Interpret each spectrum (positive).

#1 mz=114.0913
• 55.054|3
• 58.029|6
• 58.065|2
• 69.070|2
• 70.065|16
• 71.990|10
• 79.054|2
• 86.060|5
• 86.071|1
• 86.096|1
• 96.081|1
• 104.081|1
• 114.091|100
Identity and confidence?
By mass alone: 96.081 C6H10N+, 86.071 C3H8N3+, 86.060 C4H8NO+, 70.065 C4H8N+, 69.070 C5H9+, 58.065 C3H8N+, 58.029 C2H4NO+, 55.054 C4H7+. RT 310 s.

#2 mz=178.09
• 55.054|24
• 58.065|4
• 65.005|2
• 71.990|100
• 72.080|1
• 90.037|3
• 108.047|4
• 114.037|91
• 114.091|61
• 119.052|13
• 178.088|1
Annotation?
By mass alone: 114.091 C6H12NO+, 55.054 C4H7+. RT 310 s.

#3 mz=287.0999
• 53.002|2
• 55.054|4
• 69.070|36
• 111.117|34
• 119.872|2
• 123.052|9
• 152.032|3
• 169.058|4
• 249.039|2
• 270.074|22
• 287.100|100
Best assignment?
By mass alone: 69.070 C5H9+, 55.054 C4H7+. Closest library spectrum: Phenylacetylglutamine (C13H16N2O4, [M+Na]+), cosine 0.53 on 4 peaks; too weak to name it. RT 310 s.

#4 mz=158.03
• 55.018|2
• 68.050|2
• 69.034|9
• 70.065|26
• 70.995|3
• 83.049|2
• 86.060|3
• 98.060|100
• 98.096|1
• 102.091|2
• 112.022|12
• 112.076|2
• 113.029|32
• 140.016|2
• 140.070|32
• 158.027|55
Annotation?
Unknown. RT 310 s.

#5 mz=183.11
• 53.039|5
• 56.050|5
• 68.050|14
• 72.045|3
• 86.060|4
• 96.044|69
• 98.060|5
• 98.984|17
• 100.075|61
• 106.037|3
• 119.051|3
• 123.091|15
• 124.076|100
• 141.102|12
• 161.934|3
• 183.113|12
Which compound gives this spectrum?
By mass alone: 141.102 C7H13N2O+, 100.075 C5H10NO+. RT 311 s.

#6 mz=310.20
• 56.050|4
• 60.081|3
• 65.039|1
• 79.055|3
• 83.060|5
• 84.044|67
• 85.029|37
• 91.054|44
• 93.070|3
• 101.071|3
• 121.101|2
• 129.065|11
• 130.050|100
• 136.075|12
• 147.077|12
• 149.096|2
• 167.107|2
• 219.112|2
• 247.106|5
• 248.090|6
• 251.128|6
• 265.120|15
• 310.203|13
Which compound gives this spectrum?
By mass alone: 136.075 C8H10NO+, 130.050 C5H8NO3+, 91.054 C7H7+, 85.029 C4H5O2+, 84.044 C4H6NO+. RT 311 s.

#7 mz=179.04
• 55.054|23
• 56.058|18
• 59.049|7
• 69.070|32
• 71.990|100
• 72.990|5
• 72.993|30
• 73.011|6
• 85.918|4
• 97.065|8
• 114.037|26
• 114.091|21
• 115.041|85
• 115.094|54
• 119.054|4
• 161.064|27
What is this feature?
No annotation. RT 311 s.

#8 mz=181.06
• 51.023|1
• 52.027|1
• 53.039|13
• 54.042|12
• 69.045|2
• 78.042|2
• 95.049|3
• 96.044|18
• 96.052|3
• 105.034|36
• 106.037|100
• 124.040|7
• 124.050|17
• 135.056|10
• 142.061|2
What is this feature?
By mass alone: 124.050 C5H6N3O+, 124.040 C6H6NO2+, 96.044 C5H6NO+. RT 312 s.

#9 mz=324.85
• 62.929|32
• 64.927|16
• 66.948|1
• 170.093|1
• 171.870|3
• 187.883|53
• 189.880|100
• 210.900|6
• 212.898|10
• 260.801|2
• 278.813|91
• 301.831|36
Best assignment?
Likely inorganic or metal-containing ion. Confidence 0.80. RT 312 s.

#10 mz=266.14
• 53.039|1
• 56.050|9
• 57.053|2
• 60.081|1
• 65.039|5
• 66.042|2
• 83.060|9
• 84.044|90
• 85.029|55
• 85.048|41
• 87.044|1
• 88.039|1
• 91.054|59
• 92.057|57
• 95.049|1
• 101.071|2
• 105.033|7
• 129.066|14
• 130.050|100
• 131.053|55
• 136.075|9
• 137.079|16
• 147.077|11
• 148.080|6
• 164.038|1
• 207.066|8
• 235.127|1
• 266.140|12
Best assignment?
By mass alone: 136.075 C8H10NO+, 130.050 C5H8NO3+, 91.054 C7H7+, 85.029 C4H5O2+, 84.044 C4H6NO+, 83.060 C4H7N2+, 56.050 C3H6N+. RT 312 s.

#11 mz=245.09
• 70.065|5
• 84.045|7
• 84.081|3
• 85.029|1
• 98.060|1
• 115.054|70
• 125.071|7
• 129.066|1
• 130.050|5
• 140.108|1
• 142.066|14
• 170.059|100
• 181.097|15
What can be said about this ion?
By mass alone: 125.071 C6H9N2O+, 115.054 C9H7+, 84.045 C4H6NO+. RT 314 s.

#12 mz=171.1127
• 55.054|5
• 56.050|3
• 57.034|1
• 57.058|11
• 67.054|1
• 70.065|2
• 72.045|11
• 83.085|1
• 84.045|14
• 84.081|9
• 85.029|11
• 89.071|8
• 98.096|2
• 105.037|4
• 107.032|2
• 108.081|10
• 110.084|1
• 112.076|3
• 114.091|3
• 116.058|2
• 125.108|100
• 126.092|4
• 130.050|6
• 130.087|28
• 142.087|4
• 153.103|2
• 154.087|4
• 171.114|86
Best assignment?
By mass alone: 108.081 C7H10N+, 89.071 C3H9N2O+, 85.029 C4H5O2+, 84.081 C5H10N+, 84.045 C4H6NO+, 72.045 C3H6NO+, 55.054 C4H7+. RT 315 s.

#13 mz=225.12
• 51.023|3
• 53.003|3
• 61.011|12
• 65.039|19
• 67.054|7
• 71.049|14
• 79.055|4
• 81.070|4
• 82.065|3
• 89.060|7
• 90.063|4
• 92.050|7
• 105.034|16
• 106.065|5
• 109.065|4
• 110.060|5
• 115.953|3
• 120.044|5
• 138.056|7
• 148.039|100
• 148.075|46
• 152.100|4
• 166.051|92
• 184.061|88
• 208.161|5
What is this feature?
By mass alone: 89.060 C4H9O2+, 71.049 C4H7O+, 67.054 C5H7+. RT 315 s.

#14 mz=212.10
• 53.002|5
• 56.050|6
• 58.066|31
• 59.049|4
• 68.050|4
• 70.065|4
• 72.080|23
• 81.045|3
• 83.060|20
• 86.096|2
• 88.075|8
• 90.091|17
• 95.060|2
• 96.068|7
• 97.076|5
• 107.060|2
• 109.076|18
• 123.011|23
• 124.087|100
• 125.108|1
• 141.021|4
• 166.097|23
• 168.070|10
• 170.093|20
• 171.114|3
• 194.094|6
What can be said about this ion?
By mass alone: 170.093 C7H12N3O2+, 90.091 C4H12NO+, 88.075 C4H10NO+, 83.060 C4H7N2+, 72.080 C4H10N+, 58.066 C3H8N+, 56.050 C3H6N+. RT 316 s.

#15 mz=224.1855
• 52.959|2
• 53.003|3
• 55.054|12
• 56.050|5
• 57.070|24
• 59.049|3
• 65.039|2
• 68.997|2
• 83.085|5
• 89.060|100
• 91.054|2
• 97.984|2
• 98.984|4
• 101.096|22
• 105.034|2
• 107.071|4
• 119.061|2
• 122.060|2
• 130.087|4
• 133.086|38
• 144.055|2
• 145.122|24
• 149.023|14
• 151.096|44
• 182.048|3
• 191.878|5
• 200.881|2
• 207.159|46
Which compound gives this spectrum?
No annotation. RT 318 s.

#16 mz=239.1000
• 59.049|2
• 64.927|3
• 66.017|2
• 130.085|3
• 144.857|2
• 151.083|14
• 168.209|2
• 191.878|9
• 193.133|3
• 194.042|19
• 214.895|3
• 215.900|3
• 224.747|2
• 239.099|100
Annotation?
By mass alone: 59.049 C3H7O+. RT 318 s.

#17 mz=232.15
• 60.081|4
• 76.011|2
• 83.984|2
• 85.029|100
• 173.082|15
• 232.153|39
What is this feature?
Unassigned. RT 318 s.

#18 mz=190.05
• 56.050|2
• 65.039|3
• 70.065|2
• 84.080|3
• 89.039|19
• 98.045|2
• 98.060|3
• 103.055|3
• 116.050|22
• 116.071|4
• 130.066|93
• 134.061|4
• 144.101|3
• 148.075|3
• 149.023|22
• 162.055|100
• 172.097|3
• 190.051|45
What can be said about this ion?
By mass alone: 116.050 C8H6N+, 89.039 C7H5+. RT 318 s.

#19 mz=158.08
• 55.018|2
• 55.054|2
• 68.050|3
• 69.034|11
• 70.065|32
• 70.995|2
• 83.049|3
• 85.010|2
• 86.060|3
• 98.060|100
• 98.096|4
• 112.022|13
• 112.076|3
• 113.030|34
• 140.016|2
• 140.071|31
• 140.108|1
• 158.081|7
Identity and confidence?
By mass alone: 98.060 C5H8NO+, 70.065 C4H8N+, 69.034 C4H5O+. RT 321 s.

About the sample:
Sample origin: Homo sapiens
Acquired on: Q Exactive
Study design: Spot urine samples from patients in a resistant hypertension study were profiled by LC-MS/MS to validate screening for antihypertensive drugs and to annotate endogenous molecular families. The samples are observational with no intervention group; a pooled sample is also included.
Run details: extract: chloroform/methanol/water (1:3:1); smoking: ExSmoker; clinical group: resistant hypertension patients; material: urine; method: pHILIC, Q Exactive, positive mode MS/MS
Dataset: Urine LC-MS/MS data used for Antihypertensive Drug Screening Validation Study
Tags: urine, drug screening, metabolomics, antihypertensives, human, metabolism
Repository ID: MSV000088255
